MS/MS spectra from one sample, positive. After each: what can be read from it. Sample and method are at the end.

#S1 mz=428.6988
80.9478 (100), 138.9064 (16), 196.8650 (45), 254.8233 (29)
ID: Reads as inorganic or metal-containing ion. (p = 0.80). Observed at 91 s.

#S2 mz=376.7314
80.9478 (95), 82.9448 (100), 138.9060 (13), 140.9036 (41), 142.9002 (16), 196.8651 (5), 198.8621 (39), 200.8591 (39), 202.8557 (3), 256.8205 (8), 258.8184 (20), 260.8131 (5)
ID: Reads as inorganic or metal-containing ion. (p = 0.80). Observed at 91 s.

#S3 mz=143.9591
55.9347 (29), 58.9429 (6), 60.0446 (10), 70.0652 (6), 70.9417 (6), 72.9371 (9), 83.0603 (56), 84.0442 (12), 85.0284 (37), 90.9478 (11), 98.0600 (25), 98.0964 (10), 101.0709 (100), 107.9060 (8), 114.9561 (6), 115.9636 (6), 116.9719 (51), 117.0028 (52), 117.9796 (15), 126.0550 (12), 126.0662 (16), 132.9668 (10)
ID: Unknown. Observed at 109 s.

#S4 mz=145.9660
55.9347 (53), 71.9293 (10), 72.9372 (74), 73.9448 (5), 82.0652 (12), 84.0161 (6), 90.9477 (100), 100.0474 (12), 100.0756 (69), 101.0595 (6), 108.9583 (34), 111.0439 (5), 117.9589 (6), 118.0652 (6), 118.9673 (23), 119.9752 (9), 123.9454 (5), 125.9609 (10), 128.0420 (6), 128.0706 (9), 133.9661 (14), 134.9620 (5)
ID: Reads as inorganic or metal-containing ion. (p = 0.80). Observed at 109 s.

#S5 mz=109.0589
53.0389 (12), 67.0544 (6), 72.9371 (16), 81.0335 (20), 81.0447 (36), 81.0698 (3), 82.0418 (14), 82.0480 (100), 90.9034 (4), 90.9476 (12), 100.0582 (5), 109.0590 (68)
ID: Composition C5H6N3+; not identified further. What was isolated is the M+1 isotope of that ion. Observed at 113 s.

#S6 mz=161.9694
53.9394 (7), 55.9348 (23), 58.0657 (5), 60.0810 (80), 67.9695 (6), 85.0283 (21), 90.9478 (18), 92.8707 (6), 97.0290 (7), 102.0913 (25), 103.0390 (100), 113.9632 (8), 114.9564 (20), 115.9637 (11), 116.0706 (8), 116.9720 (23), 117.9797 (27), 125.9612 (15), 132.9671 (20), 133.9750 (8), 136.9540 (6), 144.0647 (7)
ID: Precursor loses CO2 to 117.9797, CH2O2 to 115.9637. Observed at 126 s.

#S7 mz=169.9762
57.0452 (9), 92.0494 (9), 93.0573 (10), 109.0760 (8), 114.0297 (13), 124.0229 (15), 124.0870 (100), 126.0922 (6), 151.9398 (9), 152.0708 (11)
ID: Unknown. Observed at 134 s.

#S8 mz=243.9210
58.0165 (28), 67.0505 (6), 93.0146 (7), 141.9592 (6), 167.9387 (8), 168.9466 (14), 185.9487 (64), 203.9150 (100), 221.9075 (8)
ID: Reads as inorganic or metal-containing ion. (p = 0.80). Observed at 136 s.

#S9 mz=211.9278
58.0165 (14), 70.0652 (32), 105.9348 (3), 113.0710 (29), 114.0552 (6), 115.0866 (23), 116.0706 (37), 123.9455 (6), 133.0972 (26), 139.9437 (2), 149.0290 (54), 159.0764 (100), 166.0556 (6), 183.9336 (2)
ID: Reads as inorganic or metal-containing ion. A better scan would help confirm this. (p = 0.78). Observed at 139 s.

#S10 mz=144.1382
55.9347 (4), 56.0498 (3, C3H6N+), 57.0701 (4, C4H9+), 57.9349 (3), 60.0810 (21, C3H10N+), 67.0544 (7, C5H7+), 70.0652 (4, C4H8N+), 72.9372 (4), 74.0599 (3, C3H8NO+), 84.0441 (3), 85.0283 (3), 85.0647 (51, C5H9O+), 98.0600 (27), 98.0964 (23, C6H12N+), 102.0548 (7), 114.9563 (4), 115.9636 (3), 116.9722 (18), 117.9796 (4), 126.0551 (3), 126.0914 (3), 144.1383 (100, C8H18NO+ (precursor))
ID: Likely formula C8H17NO ([M+H]+, ion C8H18NO+). A better scan would help confirm this. (p = 0.84). Observed at 152 s.

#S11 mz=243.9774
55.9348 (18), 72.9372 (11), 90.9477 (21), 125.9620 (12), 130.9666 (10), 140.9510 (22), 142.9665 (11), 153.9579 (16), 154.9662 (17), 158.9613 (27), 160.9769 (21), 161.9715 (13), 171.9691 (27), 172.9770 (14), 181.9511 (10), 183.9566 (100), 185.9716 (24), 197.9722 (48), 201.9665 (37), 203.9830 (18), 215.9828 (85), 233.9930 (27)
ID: Precursor loses CO to 215.9828, C2H2O to 201.9665, CH2O2 to 197.9722, C2H4O2 to 183.9566. Observed at 154 s.

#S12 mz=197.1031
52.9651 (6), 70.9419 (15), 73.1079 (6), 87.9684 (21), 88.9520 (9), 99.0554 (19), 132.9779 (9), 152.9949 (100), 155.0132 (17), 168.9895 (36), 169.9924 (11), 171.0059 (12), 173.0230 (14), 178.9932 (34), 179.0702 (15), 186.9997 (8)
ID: Best ion formula, uncertain: C8H13N4O2+. A better scan would help confirm this. Much of the strong signal is not assigned to this ion. Observed at 155 s.

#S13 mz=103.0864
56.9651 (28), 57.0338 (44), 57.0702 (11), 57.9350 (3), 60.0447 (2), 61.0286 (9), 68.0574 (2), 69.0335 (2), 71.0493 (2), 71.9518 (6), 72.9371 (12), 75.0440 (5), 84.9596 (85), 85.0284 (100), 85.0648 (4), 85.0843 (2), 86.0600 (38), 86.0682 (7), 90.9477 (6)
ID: Best ion formula, uncertain: C4H11N2O+. Much of the strong signal is not assigned to this ion. Observed at 157 s.

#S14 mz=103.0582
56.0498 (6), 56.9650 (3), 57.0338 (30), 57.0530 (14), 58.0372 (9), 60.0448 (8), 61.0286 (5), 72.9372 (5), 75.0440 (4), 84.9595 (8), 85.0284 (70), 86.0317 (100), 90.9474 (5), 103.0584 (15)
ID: Composition C4H8NO2+; not identified further. What was isolated is the M+1 isotope of that ion. Observed at 162 s.

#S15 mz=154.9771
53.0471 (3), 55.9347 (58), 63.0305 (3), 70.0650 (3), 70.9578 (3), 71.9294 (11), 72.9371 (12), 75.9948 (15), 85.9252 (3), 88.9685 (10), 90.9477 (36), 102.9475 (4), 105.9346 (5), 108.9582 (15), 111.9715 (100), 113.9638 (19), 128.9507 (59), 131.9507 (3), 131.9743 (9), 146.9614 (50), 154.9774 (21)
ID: Probably not a sample metabolite as such: iron adduct ion, FeC3H5N3O+. (p = 0.91). Observed at 231 s.

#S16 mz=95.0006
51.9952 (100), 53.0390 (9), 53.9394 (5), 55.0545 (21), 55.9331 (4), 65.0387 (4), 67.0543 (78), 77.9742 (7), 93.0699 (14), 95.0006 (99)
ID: Tentatively chlorourea, NC(=O)NCl (CH3ClN2O, [M+H]+). Observed at 244 s.

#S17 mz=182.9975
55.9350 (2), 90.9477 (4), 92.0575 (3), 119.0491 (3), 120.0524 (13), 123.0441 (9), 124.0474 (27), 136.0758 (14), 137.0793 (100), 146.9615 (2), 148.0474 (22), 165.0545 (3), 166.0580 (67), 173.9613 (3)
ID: No confident match or formula. Observed at 266 s.

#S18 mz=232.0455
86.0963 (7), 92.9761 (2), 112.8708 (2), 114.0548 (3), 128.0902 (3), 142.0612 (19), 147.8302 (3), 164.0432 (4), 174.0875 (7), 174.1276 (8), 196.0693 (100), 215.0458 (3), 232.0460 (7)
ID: Precursor loses HCl to 196.0693. Observed at 270 s.

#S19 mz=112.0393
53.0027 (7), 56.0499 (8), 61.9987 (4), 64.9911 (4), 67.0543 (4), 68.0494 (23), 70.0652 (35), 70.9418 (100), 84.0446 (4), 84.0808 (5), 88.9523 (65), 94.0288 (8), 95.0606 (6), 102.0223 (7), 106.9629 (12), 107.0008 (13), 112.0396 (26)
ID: Likely formula C5H5NO2 ([M+H]+, ion C5H6NO2+). Much of the strong signal is not assigned to this ion. Observed at 277 s.

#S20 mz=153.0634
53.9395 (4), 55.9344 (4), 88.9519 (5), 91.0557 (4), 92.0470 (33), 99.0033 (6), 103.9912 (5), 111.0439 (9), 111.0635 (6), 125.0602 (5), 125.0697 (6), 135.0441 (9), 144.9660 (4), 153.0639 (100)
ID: Precursor loses CO to 125.0697. Observed at 303 s.

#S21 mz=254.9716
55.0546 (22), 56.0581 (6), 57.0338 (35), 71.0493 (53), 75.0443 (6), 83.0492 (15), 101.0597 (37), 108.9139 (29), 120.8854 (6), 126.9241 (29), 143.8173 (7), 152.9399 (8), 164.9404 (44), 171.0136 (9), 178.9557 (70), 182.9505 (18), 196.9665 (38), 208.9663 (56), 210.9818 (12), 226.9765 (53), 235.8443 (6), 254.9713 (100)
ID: Probably not a sample metabolite as such: iron adduct ion, FeC6H12O5Cl+. (p = 0.82). Observed at 312 s.

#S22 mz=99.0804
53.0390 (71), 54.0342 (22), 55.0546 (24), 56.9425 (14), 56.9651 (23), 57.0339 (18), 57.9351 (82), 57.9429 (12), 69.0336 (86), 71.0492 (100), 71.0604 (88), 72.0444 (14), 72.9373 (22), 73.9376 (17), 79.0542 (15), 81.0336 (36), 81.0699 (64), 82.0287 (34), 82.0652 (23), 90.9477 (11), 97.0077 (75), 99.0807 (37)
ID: Likely formula C6H10O ([M+H]+, ion C6H11O+). Observed at 348 s.

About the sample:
Source: Homo sapiens
Method: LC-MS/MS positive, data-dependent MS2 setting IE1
Material: serum (reference material SRM 971)
Data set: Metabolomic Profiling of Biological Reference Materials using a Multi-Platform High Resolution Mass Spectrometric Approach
